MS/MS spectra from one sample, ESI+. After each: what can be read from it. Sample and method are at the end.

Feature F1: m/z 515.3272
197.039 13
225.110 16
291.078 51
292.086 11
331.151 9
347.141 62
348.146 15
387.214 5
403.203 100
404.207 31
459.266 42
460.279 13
Ion C31H48O4P+, likely [M+H]+ of C31H47O4P; structure open. Observed at 354 s.
Annotated peaks: 291.078 C15H16O4P+ | 292.086 C15H17O4P+• | 347.141 C19H24O4P+ | 403.203 C23H32O4P+ | 459.266 C27H40O4P+
Ranked candidates for C31H47O4P [M+H]+: CC(=O)CP(=O)(Oc1ccc(C(C)(C)C)cc1C(C)(C)C)Oc1ccc(C(C)(C)C)cc1C(C)(C)C (in silico), p=6% | CC(C)(C)c1cc2c(c(C(C)(C)C)c1)OP(=O)(O)Oc1c(cc(C(C)(C)C)cc1C(C)(C)C)CCC2, p=6% | none of these, p=88%

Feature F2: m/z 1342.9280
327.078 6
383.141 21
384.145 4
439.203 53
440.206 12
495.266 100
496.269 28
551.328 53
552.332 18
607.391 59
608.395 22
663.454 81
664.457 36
Best ion formula, uncertain: C84H130NO8P2+. This ion alone may not settle the call. Some main peaks are unassigned, so the spectrum may be mixed. Observed at 354 s.

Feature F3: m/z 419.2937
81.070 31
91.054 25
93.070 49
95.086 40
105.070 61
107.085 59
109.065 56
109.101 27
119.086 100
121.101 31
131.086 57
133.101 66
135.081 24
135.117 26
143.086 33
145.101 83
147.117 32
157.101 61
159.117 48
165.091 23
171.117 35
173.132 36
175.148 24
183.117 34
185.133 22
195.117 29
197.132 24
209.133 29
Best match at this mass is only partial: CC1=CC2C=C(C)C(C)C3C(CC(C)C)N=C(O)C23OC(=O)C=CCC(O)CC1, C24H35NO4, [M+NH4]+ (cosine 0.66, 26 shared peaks). Formula candidates: C29H39O2+ 0.64; C21H43N2O4S+ 0.15. Assuming C29H39O2+: peaks explained: 209.133 C16H17+, 197.132 C15H17+, 195.117 C15H15+, 185.133 C14H17+, 183.117 C14H15+, 175.148 C13H19+, 173.132 C13H17+, 171.117 C13H15+, 165.091 C10H13O2+, 159.117 C12H15+, 157.101 C12H13+, 147.117 C11H15+, 145.101 C11H13+, 143.086 C11H11+, 135.117 C10H15+, 135.081 C9H11O+, 133.101 C10H13+, 131.086 C10H11+, 121.101 C9H13+, 119.086 C9H11+, 109.101 C8H13+, 109.065 C7H9O+, 107.085 C8H11+, 105.070 C8H9+, 95.086 C7H11+, 93.070 C7H9+, 91.054 C7H7+, 81.070 C6H9+. Observed at 355 s.

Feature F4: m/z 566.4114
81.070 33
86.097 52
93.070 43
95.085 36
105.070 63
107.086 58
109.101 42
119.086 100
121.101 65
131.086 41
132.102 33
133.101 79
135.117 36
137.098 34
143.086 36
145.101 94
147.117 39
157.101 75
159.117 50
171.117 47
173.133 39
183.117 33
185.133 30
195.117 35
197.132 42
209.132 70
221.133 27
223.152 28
Low-mass fragments fit 173.133 C13H17+, 171.117 C13H15+, 159.117 C12H15+, 157.101 C12H13+, 147.117 C11H15+, 145.101 C11H13+, 143.086 C11H11+, 135.117 C10H15+, 133.101 C10H13+, 131.086 C10H11+, 121.101 C9H13+, 119.086 C9H11+, 109.101 C8H13+, 107.086 C8H11+, 105.070 C8H9+, 95.085 C7H11+, 93.070 C7H9+, 86.097 C5H12N+, 81.070 C6H9+. Possible markers: 86.097 (leucine or isoleucine immonium). Observed at 355 s.

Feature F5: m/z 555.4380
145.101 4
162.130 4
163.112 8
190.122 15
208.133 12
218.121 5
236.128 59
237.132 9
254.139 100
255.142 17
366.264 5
Best ion formula, uncertain: C31H59N2O6+. Observed at 355 s.
Annotated peaks: 145.101 C11H13+ | 163.112 C11H15O+ | 190.122 C12H16NO+ | 208.133 C12H18NO2+ | 236.128 C13H18NO3+ | 254.139 C13H20NO4+ | 366.264 C21H36NO4+

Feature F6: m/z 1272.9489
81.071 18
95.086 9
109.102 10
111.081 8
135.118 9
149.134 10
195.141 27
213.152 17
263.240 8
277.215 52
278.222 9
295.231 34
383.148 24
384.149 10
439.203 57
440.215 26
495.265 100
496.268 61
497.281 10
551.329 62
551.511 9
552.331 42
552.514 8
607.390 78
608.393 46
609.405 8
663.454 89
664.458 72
Low-mass fragments fit 135.118 C10H15+, 111.081 C7H11O+, 109.102 C8H13+, 95.086 C7H11+, 81.071 C6H9+. Observed at 356 s.

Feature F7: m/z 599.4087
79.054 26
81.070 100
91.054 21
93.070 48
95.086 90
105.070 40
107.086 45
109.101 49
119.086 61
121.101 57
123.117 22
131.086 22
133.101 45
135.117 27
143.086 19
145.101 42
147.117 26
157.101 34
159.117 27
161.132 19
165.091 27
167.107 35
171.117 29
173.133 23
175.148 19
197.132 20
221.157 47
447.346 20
Best ion formula, uncertain: C40H55O4+. Observed at 356 s.
Annotated peaks: 79.054 C6H7+ | 81.070 C6H9+ | 91.054 C7H7+ | 93.070 C7H9+ | 95.086 C7H11+ | 105.070 C8H9+ | 107.086 C8H11+ | 109.101 C8H13+ | 119.086 C9H11+ | 121.101 C9H13+ | 123.117 C9H15+ | 131.086 C10H11+ | 133.101 C10H13+ | 135.117 C10H15+ | 143.086 C11H11+ | 145.101 C11H13+ | 147.117 C11H15+ | 157.101 C12H13+ | 159.117 C12H15+ | 161.132 C12H17+ | 165.091 C10H13O2+ | 167.107 C10H15O2+ | 171.117 C13H15+ | 173.133 C13H17+ | 175.148 C13H19+ | 197.132 C15H17+ | 447.346 C28H47O4+

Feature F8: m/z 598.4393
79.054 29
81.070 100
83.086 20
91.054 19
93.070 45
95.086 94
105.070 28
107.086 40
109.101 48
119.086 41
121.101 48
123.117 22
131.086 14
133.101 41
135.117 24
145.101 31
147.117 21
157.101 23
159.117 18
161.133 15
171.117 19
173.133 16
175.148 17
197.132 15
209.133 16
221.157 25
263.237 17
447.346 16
Low-mass fragments fit 173.133 C13H17+, 171.117 C13H15+, 161.133 C12H17+, 159.117 C12H15+, 157.101 C12H13+, 147.117 C11H15+, 145.101 C11H13+, 135.117 C10H15+, 133.101 C10H13+, 131.086 C10H11+, 123.117 C9H15+, 121.101 C9H13+, 119.086 C9H11+, 109.101 C8H13+, 107.086 C8H11+, 105.070 C8H9+, 95.086 C7H11+, 93.070 C7H9+, 91.054 C7H7+, 83.086 C6H11+, 81.070 C6H9+, 79.054 C6H7+. Possible markers: 91.054 (benzyl or tropylium). Observed at 357 s.

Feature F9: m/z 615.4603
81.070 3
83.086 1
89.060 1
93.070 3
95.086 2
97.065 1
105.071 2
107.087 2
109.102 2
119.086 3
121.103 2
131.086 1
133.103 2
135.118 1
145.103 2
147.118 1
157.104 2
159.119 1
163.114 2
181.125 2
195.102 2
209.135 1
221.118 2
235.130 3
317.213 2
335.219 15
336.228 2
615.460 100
Ion C36H64NaO6+, likely [M+Na]+ of C36H64O6; structure open. Likely class: Fatty Acyls. Observed at 357 s.
Annotated peaks: 81.070 C6H9+ | 83.086 C6H11+ | 93.070 C7H9+ | 95.086 C7H11+ | 97.065 C6H9O+ | 105.071 C8H9+ | 119.086 C9H11+ | 131.086 C10H11+ | 195.102 C11H15O3+ | 221.118 C13H17O3+ | 235.130 C12H20NaO3+ | 317.213 C20H29O3+ | 335.219 C18H32NaO4+ | 615.460 C36H64NaO6+ (precursor)

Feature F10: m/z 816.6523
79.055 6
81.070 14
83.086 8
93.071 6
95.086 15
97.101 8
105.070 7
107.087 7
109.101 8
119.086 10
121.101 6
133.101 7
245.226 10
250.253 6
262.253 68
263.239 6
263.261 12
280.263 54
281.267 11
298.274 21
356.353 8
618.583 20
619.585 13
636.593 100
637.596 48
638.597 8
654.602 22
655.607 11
Ion C46H90NO10+, likely [M+H]+ of C46H89NO10; structure open. Observed at 360 s.
Annotated peaks: 79.055 C6H7+ | 81.070 C6H9+ | 83.086 C6H11+ | 93.071 C7H9+ | 95.086 C7H11+ | 97.101 C7H13+ | 105.070 C8H9+ | 107.087 C8H11+ | 109.101 C8H13+ | 119.086 C9H11+ | 121.101 C9H13+ | 133.101 C10H13+ | 245.226 C18H29+ | 250.253 C17H32N+ | 262.253 C18H32N+ | 280.263 C18H34NO+ | 298.274 C18H36NO2+ | 356.353 C22H46NO2+ | 618.583 C40H76NO3+ | 619.585 C44H75O+ | 636.593 C40H78NO4+ | 654.602 C40H80NO5+

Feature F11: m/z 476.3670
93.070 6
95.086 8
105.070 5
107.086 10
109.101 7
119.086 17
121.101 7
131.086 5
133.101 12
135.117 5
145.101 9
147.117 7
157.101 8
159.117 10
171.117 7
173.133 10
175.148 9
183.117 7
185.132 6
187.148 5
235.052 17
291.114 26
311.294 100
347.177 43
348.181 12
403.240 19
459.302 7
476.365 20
Low-mass fragments fit 173.133 C13H17+, 171.117 C13H15+, 159.117 C12H15+, 157.101 C12H13+, 147.117 C11H15+, 145.101 C11H13+, 135.117 C10H15+, 133.101 C10H13+, 131.086 C10H11+, 121.101 C9H13+, 119.086 C9H11+, 109.101 C8H13+, 107.086 C8H11+, 105.070 C8H9+, 95.086 C7H11+, 93.070 C7H9+. Observed at 361 s.

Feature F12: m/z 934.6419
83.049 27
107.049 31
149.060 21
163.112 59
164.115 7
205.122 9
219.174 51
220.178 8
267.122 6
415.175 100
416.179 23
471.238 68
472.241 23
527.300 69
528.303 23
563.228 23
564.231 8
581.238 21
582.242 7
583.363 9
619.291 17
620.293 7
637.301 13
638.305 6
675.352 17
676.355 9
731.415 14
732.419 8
Likely CC(C)(C)c1cc(CCC(=O)OCC(CO)(COC(=O)CCc2cc(C(C)(C)C)c(O)c(C(C)(C)C)c2)COC(=O)CCc2cc(C(C)(C)C)c(O)c(C(C)(C)C)c2)cc(C(C)(C)C)c1O (C56H84O10, [M+NH4]+). Observed at 361 s.
Annotated peaks: 83.049 C5H7O+ | 107.049 C7H7O+ hydroxybenzyl | 149.060 C9H9O2+ | 163.112 C11H15O+ | 205.122 C13H17O2+ | 219.174 C15H23O+ | 267.122 C14H19O5+ | 415.175 C23H27O7+ | 471.238 C27H35O7+ | 527.300 C31H43O7+ | 581.238 C32H37O10+ | 583.363 C35H51O7+ | 637.301 C36H45O10+
Ranked candidates for C56H84O10 [M+NH4]+: CC(C)(C)c1cc(CCC(=O)OCC(CO)(COC(=O)CCc2cc(C(C)(C)C)c(O)c(C(C)(C)C)c2)COC(=O)CCc2cc(C(C)(C)C)c(O)c(C(C)(C)C)c2)cc(C(C)(C)C)c1O, p=75% | none of these, p=25%

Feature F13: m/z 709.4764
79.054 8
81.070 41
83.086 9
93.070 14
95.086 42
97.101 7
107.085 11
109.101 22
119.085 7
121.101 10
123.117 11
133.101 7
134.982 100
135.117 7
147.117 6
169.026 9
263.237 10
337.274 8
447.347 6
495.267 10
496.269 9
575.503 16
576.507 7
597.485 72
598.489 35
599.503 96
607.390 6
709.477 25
Ion C38H71NaO8P+, likely [M+Na]+ of C38H71O8P; structure open. Likely class: Glycerophospholipids. Observed at 362 s.
Annotated peaks: 79.054 C6H7+ | 81.070 C6H9+ | 83.086 C6H11+ | 93.070 C7H9+ | 95.086 C7H11+ | 97.101 C7H13+ | 107.085 C8H11+ | 109.101 C8H13+ | 119.085 C9H11+ | 121.101 C9H13+ | 123.117 C9H15+ | 133.101 C10H13+ | 134.982 CH5NaO4P+ | 135.117 C10H15+ | 147.117 C11H15+ | 599.503 C37H68NaO4+ | 709.477 C38H71NaO8P+ (precursor)
Ranked candidates for C38H71O8P [M+Na]+: CCCCCC=CCC=CCCCCCCCC(=O)OC(COC(=O)CCCCCCCCCCCCCCC)COP(=O)(O)OC, p=30% | CCCC=CCC=CCCCCCCCC(=O)OC(COC(=O)CCCCCCCCCCCCCCCCC)COP(=O)(O)OC, p=7% | none of these, p=63%

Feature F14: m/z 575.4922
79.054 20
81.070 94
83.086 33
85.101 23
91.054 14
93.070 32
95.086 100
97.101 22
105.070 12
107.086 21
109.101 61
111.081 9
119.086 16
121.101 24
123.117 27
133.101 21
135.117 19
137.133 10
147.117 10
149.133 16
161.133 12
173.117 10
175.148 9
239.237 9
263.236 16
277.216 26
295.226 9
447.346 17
Low-mass fragments fit 161.133 C12H17+, 149.133 C11H17+, 147.117 C11H15+, 137.133 C10H17+, 135.117 C10H15+, 133.101 C10H13+, 123.117 C9H15+, 121.101 C9H13+, 119.086 C9H11+, 109.101 C8H13+, 107.086 C8H11+, 105.070 C8H9+, 97.101 C7H13+, 95.086 C7H11+, 93.070 C7H9+, 91.054 C7H7+, 85.101 C6H13+, 83.086 C6H11+, 81.070 C6H9+, 79.054 C6H7+. Observed at 362 s.

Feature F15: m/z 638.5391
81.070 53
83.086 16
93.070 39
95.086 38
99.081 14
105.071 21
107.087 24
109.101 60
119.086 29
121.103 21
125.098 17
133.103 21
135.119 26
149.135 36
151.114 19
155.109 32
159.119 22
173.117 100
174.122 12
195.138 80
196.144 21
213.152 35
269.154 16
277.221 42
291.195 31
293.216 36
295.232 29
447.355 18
Low-mass fragments fit 119.086 C9H11+, 109.101 C8H13+, 107.087 C8H11+, 105.071 C8H9+, 99.081 C6H11O+, 95.086 C7H11+, 93.070 C7H9+, 83.086 C6H11+, 81.070 C6H9+. Observed at 365 s.

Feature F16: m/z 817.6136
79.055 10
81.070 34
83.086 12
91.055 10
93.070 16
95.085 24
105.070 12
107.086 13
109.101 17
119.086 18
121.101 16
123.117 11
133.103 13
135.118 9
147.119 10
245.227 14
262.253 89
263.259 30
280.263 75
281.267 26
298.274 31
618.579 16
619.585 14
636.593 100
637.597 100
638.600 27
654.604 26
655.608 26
Low-mass fragments fit 123.117 C9H15+, 121.101 C9H13+, 119.086 C9H11+, 109.101 C8H13+, 107.086 C8H11+, 105.070 C8H9+, 95.085 C7H11+, 93.070 C7H9+, 91.055 C7H7+, 83.086 C6H11+, 81.070 C6H9+, 79.055 C6H7+. Observed at 365 s.

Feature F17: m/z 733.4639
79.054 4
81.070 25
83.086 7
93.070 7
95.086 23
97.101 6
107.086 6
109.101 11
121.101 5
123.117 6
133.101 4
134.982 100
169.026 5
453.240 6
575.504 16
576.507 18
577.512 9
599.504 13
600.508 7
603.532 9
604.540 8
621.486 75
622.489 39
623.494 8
Low-mass fragments fit 123.117 C9H15+, 121.101 C9H13+, 109.101 C8H13+, 107.086 C8H11+, 97.101 C7H13+, 95.086 C7H11+, 93.070 C7H9+, 83.086 C6H11+, 81.070 C6H9+. Observed at 365 s.

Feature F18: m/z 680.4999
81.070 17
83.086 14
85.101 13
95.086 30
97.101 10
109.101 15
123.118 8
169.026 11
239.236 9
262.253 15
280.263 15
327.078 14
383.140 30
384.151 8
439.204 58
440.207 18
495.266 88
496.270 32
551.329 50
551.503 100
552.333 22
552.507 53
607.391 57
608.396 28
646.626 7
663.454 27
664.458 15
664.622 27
Low-mass fragments fit 109.101 C8H13+, 97.101 C7H13+, 95.086 C7H11+, 85.101 C6H13+, 83.086 C6H11+, 81.070 C6H9+. Observed at 366 s.

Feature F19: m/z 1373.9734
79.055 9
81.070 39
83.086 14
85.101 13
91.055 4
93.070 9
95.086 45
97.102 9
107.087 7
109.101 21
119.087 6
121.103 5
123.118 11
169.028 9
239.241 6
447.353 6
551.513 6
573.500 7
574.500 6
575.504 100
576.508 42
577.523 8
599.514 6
Composition C76H143O16P2+; not identified further. This ion alone may not settle the call. Some main peaks are unassigned, so the spectrum may be mixed. Observed at 367 s.

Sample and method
Species: Zea mays
Mass spectrometer: Q-Exactive
Preparation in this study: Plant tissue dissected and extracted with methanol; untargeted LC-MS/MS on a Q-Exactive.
Treatment: untreated control
Extract: methanol
Material: corn plant tissue
Data set: Corn-Bacillus Interaction V
